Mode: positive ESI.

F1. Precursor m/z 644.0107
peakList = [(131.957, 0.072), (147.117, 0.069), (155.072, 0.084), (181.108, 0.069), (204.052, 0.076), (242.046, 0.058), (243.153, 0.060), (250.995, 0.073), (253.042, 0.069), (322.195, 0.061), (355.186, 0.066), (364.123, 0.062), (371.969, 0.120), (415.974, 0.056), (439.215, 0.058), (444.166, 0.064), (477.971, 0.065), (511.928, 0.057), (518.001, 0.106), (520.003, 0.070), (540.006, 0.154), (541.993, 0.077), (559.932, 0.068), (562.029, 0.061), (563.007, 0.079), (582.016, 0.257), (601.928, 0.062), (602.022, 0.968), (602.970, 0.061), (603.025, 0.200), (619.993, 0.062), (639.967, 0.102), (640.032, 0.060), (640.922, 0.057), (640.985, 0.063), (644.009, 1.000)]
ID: Low-mass fragments fit 155.072 C8H11O3+, 147.117 C11H15+. Observed at 1.6 min.

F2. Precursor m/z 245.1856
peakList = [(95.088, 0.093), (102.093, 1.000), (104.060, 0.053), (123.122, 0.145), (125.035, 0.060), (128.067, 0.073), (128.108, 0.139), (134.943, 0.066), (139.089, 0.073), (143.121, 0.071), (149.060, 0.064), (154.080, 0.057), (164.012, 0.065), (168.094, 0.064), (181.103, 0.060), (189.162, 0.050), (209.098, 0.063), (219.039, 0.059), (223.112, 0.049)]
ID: Low-mass fragments fit 128.108 C7H14NO+. Observed at 2.1 min.

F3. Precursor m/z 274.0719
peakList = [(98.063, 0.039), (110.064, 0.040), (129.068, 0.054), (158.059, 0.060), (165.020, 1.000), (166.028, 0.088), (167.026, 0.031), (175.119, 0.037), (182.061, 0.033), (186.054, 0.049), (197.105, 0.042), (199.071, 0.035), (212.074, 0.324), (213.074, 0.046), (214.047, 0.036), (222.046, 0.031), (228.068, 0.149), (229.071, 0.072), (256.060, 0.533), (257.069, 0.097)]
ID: The ion is C14H12NO5+. A better scan would help confirm this. Observed at 2.2 min.

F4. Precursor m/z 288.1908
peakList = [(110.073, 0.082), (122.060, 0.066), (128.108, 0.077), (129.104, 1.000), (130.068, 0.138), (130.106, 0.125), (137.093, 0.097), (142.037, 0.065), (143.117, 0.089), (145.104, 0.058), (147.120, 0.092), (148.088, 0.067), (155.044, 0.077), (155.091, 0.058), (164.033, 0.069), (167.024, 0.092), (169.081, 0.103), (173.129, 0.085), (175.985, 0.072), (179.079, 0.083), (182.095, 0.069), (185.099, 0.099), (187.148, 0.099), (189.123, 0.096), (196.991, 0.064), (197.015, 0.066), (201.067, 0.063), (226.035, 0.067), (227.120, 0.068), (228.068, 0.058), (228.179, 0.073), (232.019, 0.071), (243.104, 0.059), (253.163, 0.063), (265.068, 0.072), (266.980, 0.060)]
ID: Likely formula C13H25N3O4 ([M+H]+, ion C13H26N3O4+). Observed at 2.4 min.
Annotated peaks: 189.123 C8H17N2O3+ loss of C5H9NO; 173.129 C8H17N2O2+; 148.088 C8H10N3+; 137.093 C4H13N2O3+; 129.104 C6H13N2O+; 128.108 C7H14NO+; 122.060 C7H8NO+

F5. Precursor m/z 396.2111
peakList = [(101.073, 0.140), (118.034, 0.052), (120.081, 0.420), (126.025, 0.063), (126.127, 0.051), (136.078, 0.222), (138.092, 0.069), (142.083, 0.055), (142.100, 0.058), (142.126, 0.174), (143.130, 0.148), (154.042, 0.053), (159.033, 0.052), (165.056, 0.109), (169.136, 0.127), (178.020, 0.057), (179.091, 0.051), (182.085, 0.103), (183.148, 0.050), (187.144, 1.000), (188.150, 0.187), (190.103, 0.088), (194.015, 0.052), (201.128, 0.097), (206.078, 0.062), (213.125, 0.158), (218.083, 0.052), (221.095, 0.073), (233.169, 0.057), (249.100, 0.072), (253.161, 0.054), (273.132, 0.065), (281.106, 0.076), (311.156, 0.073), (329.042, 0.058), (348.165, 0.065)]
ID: Best ion formula, uncertain: C19H30N3O6+. Observed at 2.4 min.
Annotated peaks: 218.083 C12H12NO3+; 213.125 C10H17N2O3+; 206.078 C6H12N3O5+; 201.128 C14H17O+; 187.144 C9H19N2O2+; 182.085 C12H10N2+•; 138.092 C8H12NO+; 120.081 C8H10N+
Chance of each structure for C19H29N3O6 [M+H]+: Thr-Ile-Tyr, CCC(C)C(NC(=O)C(N)C(C)O)C(=O)NC(Cc1ccc(O)cc1)C(=O)O: 0.16; Thr-Leu-Tyr, CC(C)CC(NC(=O)C(N)C(C)O)C(=O)NC(Cc1ccc(O)cc1)C(=O)O: 0.07; Leu-Thr-Tyr, CC(C)CC(N)C(=O)NC(C(=O)NC(Cc1ccc(O)cc1)C(=O)O)C(C)O: 0.03; not listed: 0.74

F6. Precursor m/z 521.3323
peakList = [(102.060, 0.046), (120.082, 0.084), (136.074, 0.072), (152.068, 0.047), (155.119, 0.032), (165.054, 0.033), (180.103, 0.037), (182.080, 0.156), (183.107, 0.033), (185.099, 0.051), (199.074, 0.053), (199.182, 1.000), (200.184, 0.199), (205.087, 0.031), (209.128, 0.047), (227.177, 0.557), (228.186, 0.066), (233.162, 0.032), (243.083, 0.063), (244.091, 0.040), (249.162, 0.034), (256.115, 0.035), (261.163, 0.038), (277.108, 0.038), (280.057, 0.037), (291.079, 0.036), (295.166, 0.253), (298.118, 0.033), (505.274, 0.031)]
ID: Best ion formula, uncertain: C27H45N4O6+. Observed at 3.3 min.
Annotated peaks: 295.166 C15H23N2O4+; 243.083 C18H11O+; 227.177 C12H23N2O2+; 209.128 C11H17N2O2+; 199.182 C11H23N2O+; 152.068 C3H10N3O4+; 120.082 C8H10N+

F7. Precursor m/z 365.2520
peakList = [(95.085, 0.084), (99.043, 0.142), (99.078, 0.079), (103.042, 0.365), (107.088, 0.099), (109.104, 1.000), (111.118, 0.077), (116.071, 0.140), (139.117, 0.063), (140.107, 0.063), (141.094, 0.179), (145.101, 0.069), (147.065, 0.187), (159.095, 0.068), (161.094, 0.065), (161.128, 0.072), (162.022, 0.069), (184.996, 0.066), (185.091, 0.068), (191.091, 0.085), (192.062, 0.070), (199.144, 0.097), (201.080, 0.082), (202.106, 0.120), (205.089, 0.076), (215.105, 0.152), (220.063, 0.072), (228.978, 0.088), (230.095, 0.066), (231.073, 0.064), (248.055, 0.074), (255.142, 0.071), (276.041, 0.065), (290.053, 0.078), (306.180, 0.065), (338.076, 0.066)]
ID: The ion is C18H37O7+. This ion alone may not settle the call. Much of the strong signal is not assigned to this ion. Observed at 3.8 min.

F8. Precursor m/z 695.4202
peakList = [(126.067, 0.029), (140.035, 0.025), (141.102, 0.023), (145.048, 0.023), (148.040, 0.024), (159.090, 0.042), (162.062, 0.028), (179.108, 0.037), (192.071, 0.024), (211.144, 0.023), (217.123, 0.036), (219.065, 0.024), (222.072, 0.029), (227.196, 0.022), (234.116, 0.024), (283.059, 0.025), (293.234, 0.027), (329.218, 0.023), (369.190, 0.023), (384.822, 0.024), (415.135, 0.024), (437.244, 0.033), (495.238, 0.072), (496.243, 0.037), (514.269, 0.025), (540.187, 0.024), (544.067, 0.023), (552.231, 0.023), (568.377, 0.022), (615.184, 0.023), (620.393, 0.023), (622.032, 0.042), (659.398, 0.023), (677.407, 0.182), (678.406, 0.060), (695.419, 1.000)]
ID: Mass differences fit C2H5NO2 to 620.393. Low-mass fragments fit 140.035 C6H6NO3+. Observed at 4.2 min.

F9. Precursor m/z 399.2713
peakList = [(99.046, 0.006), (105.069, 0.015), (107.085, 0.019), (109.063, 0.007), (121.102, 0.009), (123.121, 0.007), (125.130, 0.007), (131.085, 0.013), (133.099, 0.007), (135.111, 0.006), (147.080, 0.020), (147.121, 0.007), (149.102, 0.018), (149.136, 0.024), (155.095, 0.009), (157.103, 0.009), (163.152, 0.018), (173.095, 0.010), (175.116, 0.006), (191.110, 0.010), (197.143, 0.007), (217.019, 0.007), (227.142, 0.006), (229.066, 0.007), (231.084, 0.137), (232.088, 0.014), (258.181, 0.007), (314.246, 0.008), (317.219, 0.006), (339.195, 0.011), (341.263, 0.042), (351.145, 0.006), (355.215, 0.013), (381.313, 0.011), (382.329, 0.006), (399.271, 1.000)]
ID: Best ion formula, uncertain: C20H40NaO6+. Class: Carboxylic acids and derivatives. Observed at 6.5 min.
Annotated peaks: 399.271 precursor; 231.084 C8H16NaO6+; 131.085 C10H11+; 121.102 C9H13+; 109.063 C5H10NaO+; 107.085 C8H11+; 105.069 C8H9+
Chance of each structure for C20H40O6 [M+Na]+: 2-[2-[2-(2-dodecoxyethoxy)ethoxy]ethoxy]acetic acid, CCCCCCCCCCCCOCCOCCOCCOCC(=O)O: 0.38; not listed: 0.62

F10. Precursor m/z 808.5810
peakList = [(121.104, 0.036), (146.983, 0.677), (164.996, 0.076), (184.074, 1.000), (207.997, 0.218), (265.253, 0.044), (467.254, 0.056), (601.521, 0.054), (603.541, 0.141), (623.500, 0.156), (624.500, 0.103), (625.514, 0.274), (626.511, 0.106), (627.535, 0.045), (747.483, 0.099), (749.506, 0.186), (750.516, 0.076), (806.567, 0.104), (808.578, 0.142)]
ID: A weak lead: PC 38:5, C46H82NO8P, [M+H]+. A better scan would help confirm this. Observed at 7.6 min.
Annotated peaks: 627.535 C41H71O4+; 623.500 C34H72O7P+; 601.521 C39H69O4+; 265.253 C18H33O+; 184.074 C5H15NO4P+; 164.996 C4H6O5P+

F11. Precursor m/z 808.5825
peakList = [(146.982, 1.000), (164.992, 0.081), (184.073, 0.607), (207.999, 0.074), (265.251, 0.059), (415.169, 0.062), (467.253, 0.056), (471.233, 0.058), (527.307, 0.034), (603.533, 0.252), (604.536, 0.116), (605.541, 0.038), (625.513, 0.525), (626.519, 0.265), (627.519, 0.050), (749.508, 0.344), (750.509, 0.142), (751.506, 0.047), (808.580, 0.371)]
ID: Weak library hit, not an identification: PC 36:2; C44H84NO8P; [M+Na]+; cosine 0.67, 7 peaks. Observed at 8.7 min.

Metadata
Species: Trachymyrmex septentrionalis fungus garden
Instrument: maXis
Sample metadata: extract: dichloromethane:methanol 2:1; material: fungus garden; method: C18 reversed phase, ESI positive, maXis Q-TOF
Title: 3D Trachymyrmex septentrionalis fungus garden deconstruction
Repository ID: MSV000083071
